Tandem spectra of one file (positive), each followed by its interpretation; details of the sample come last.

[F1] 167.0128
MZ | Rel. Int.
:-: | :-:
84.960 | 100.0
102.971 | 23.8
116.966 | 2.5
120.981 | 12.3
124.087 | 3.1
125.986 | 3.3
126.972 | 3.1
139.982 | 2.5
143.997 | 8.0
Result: Likely inorganic or metal-containing ion. Confidence 0.80. Observed at 203 s.

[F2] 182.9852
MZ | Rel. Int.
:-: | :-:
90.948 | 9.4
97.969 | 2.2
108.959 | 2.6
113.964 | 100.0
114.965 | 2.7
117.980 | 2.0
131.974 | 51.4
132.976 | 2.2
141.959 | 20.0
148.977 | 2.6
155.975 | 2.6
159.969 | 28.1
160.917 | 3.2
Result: Likely inorganic or metal-containing ion. Confidence 0.80. Observed at 203 s.

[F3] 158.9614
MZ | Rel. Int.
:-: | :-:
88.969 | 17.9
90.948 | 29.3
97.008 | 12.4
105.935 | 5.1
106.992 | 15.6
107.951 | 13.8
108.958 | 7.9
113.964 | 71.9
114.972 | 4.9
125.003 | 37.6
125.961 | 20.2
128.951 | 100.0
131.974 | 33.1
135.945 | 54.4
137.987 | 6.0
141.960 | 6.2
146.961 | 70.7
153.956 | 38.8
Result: Likely inorganic or metal-containing ion. Confidence 0.80. Observed at 203 s.

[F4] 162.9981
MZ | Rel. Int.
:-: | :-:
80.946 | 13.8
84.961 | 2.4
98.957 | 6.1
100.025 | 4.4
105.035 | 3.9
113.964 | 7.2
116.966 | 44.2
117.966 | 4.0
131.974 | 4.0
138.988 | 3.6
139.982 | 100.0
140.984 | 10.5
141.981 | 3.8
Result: Likely inorganic or metal-containing ion. Confidence 0.80. Observed at 204 s.

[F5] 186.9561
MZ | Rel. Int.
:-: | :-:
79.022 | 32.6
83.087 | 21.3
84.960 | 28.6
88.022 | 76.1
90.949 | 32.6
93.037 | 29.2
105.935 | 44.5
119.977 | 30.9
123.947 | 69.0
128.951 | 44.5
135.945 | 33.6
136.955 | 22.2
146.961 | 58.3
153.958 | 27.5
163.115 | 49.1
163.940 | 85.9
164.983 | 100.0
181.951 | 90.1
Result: Likely inorganic or metal-containing ion. Confidence 0.80. Observed at 205 s.

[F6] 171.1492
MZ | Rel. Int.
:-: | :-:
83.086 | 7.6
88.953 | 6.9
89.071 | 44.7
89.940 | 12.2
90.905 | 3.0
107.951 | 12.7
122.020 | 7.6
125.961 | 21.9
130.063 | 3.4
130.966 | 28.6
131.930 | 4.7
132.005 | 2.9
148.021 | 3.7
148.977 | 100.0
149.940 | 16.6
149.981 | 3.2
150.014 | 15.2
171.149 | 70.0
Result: Best ion formula, uncertain: C9H19N2O+. This spectrum alone may not be enough to confirm it. Some main peaks are unassigned, so the spectrum may be mixed. Observed at 206 s.

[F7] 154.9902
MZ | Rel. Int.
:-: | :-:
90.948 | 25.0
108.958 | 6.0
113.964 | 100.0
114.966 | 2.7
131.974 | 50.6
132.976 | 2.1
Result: Likely inorganic or metal-containing ion. Confidence 0.80. Observed at 206 s.

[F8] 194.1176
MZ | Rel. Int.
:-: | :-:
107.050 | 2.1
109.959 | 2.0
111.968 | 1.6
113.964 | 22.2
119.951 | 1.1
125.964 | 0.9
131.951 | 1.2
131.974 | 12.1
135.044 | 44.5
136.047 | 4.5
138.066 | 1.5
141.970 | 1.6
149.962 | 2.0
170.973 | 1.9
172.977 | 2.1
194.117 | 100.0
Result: Best ion formula, uncertain: C11H16NO2+. Confidence 0.85. Observed at 207 s.
Chance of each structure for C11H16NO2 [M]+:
- (4-carboxyphenyl)methyl-trimethylazanium, C[N+](C)(C)Cc1ccc(C(=O)O)cc1, p=12%
- something else, p=88%
Peak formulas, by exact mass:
- 194.117: C11H16NO2+ precursor
- 135.044: C8H7O2+ loss of C3H9N
- 107.050: C7H7O+ loss of C4H9NO

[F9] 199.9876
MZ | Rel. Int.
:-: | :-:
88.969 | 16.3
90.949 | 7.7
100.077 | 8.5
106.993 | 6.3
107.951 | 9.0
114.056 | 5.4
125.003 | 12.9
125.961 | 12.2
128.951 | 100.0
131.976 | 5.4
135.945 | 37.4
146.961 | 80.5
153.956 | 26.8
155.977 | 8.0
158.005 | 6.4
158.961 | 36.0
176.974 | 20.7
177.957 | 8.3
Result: Likely inorganic or metal-containing ion. Confidence 0.80. Observed at 207 s.

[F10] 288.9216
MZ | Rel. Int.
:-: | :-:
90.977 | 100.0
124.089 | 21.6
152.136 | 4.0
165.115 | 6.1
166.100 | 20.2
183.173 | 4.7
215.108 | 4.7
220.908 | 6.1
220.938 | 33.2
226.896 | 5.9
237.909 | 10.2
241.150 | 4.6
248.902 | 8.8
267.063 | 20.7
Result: Likely inorganic or metal-containing ion. Confidence 0.80. Observed at 208 s.

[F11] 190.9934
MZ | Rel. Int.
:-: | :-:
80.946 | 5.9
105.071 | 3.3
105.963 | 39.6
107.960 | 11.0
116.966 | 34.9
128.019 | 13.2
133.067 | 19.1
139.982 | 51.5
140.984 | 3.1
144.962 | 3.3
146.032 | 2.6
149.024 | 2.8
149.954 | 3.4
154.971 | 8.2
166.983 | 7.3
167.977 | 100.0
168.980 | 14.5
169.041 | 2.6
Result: Likely inorganic or metal-containing ion. Confidence 0.80. Observed at 208 s.

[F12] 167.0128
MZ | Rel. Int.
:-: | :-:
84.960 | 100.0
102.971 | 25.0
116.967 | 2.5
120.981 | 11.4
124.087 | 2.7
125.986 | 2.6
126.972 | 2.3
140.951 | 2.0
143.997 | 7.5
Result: Likely inorganic or metal-containing ion. Confidence 0.80. Observed at 208 s.

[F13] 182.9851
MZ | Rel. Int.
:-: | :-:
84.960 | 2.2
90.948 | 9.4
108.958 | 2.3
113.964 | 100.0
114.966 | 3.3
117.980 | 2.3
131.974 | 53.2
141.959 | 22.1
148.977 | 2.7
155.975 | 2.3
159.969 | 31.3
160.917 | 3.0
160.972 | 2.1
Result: Likely inorganic or metal-containing ion. Confidence 0.80. Observed at 209 s.

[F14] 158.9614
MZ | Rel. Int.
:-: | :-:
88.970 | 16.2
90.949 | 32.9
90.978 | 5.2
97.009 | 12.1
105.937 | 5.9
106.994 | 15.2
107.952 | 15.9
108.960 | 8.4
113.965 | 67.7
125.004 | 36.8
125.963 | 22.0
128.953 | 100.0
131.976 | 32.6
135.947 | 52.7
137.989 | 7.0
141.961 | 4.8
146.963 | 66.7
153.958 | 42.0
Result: Likely inorganic or metal-containing ion. Confidence 0.80. Observed at 209 s.

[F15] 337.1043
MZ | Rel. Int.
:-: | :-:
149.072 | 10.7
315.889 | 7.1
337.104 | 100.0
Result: Ion C16H13N6O3+, likely [M+H]+ of C16H12N6O3; structure open. A better scan would help confirm this. Confidence 0.76. Observed at 209 s.
Chance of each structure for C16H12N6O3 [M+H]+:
- O=[N+]([O-])c1ccc2c(c1)C(c1ccccn1)=NCc1nnc(CO)n1-2 (in silico), p=15%
- something else, p=85%
Peak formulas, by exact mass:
- 337.104: C16H13N6O3+ precursor
- 149.072: C8H9N2O+

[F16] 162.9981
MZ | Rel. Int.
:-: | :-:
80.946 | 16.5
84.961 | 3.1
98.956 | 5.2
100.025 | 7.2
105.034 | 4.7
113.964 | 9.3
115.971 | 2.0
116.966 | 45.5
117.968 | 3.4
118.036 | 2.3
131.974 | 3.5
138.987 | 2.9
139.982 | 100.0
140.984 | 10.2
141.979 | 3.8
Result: Likely inorganic or metal-containing ion. Confidence 0.80. Observed at 209 s.

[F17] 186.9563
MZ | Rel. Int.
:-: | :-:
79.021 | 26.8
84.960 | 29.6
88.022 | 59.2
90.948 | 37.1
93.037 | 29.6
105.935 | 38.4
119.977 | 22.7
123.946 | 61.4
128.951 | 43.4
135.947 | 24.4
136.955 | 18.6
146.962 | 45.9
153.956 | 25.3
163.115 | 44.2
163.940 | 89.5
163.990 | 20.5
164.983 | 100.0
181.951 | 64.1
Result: Likely inorganic or metal-containing ion. Confidence 0.80. Observed at 210 s.

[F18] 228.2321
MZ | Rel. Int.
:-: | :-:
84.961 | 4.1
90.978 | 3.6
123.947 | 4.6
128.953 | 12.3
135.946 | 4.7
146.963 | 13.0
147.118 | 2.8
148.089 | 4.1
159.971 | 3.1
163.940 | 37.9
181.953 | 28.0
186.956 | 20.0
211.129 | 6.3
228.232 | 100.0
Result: Likely inorganic or metal-containing ion. Confidence 0.80. Observed at 210 s.

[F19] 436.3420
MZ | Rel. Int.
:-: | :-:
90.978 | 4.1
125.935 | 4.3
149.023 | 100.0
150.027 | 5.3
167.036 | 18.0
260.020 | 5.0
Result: Best ion formula, uncertain: C26H46NO4+. A better scan would help confirm this. Confidence 0.84. Observed at 211 s.
Chance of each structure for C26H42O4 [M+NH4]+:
- Dinonyl phthalate, CCCCCCCCCOC(=O)c1ccccc1C(=O)OCCCCCCCCC, p=10%
- 2-octadecoxycarbonylbenzoic acid, CCCCCCCCCCCCCCCCCCOC(=O)c1ccccc1C(=O)O, p=5%
- Octyl decyl phthalate, CCCCCCCCCCOC(=O)c1ccccc1C(=O)OCCCCCCCC, p=4%
- bis(2-ethylheptyl) benzene-1,2-dicarboxylate, CCCCCC(CC)COC(=O)c1ccccc1C(=O)OCC(CC)CCCCC, p=3%
- something else, p=78%
Peak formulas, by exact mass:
- 149.023: C8H5O3+

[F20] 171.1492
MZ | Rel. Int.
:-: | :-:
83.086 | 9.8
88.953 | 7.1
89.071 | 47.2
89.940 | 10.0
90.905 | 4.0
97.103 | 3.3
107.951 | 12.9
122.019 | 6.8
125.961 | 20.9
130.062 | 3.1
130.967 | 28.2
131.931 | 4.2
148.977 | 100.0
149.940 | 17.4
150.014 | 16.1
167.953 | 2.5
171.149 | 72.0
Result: Best ion formula, uncertain: C9H19N2O+. This spectrum alone may not be enough to confirm it. Some main peaks are unassigned, so the spectrum may be mixed. Observed at 211 s.

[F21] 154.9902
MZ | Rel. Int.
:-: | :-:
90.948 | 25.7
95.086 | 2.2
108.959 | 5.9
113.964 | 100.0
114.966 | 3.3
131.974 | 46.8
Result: Likely inorganic or metal-containing ion. Confidence 0.80. Observed at 212 s.

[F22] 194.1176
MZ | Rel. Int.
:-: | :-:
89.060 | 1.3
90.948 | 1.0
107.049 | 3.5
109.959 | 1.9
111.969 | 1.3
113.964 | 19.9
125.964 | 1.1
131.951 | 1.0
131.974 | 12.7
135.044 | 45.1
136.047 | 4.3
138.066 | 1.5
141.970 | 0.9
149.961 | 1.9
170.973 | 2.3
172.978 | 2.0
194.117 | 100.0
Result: Best ion formula, uncertain: C11H16NO2+. Confidence 0.85. Observed at 212 s.
Chance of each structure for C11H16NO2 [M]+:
- (4-carboxyphenyl)methyl-trimethylazanium, C[N+](C)(C)Cc1ccc(C(=O)O)cc1, p=12%
- something else, p=88%
Peak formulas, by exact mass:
- 194.117: C11H16NO2+ precursor
- 135.044: C8H7O2+ loss of C3H9N
- 107.049: C7H7O+ loss of C4H9NO

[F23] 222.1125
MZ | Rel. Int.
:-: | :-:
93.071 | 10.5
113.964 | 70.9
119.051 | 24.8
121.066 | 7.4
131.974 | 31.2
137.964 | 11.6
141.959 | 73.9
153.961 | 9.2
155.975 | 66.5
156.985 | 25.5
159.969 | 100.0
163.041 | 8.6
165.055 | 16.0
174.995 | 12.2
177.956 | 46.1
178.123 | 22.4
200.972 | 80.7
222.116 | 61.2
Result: Neutral losses: CO2 to 178.123, C5H7NO3 to 93.071. Formula: undetermined. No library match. Observed at 212 s.

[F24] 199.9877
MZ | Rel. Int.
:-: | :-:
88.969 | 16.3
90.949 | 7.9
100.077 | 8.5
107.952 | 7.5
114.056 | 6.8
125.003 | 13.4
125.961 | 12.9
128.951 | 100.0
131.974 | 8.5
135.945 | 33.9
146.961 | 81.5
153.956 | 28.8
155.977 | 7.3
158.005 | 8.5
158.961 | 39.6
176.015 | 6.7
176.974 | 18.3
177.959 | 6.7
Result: Likely inorganic or metal-containing ion. Confidence 0.80. Observed at 213 s.

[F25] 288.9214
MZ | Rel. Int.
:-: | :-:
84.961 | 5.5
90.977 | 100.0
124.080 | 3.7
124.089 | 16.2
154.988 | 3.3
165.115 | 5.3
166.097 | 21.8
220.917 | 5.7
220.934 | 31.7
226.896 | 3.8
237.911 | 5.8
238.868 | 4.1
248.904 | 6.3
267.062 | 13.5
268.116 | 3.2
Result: Likely inorganic or metal-containing ion. Confidence 0.80. Observed at 213 s.

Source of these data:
Sample origin: Homo sapiens
Instrument: Q Exactive
Preparation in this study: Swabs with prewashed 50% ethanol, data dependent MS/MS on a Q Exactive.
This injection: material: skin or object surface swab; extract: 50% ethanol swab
Dataset: MS Group 4 Person 4.1 through 4.4
Accession: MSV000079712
